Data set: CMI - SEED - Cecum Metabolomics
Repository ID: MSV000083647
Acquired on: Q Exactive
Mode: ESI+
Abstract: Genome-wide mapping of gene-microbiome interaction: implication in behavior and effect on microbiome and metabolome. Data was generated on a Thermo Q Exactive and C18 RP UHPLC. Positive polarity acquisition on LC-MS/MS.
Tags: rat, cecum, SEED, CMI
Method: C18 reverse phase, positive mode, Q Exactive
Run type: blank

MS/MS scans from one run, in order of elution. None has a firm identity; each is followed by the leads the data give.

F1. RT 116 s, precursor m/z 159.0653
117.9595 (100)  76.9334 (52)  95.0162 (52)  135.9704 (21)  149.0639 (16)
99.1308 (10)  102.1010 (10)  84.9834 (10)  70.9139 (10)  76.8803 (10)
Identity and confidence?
Reads as inorganic or metal-containing ion. A better scan would help confirm this.

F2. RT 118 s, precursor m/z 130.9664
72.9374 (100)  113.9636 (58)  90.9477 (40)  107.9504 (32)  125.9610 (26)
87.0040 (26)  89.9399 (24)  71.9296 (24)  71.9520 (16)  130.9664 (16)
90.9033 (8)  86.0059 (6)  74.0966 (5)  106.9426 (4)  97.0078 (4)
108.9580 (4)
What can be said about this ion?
Reads as inorganic or metal-containing ion.

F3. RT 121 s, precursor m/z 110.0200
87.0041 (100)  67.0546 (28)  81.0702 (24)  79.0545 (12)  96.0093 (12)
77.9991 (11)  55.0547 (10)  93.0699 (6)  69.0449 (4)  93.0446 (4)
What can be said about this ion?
Formula: undetermined. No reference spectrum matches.

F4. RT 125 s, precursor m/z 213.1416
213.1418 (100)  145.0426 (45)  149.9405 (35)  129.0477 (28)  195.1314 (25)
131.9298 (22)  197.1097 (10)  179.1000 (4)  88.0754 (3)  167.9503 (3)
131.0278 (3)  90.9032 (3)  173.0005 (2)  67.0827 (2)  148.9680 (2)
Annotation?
Neutral losses: H2O to 195.1314. Formula: undetermined. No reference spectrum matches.

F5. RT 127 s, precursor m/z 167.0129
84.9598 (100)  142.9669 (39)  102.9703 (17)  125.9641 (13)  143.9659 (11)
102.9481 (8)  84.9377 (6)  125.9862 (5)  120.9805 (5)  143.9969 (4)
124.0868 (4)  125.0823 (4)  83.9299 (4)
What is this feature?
Reads as inorganic or metal-containing ion.

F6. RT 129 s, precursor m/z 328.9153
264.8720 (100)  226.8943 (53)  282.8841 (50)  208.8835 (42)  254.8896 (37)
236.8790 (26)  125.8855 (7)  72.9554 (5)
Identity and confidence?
Reads as inorganic or metal-containing ion.

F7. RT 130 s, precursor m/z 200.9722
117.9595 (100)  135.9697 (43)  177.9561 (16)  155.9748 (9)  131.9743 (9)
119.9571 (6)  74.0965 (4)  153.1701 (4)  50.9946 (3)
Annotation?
Reads as inorganic or metal-containing ion.

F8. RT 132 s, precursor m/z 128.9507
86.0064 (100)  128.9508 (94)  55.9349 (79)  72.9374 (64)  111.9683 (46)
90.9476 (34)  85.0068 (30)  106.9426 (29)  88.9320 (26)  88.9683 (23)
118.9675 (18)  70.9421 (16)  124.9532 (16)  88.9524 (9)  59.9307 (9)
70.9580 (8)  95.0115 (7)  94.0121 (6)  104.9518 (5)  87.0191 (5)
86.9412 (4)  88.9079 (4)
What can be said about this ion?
Reads as inorganic or metal-containing ion.
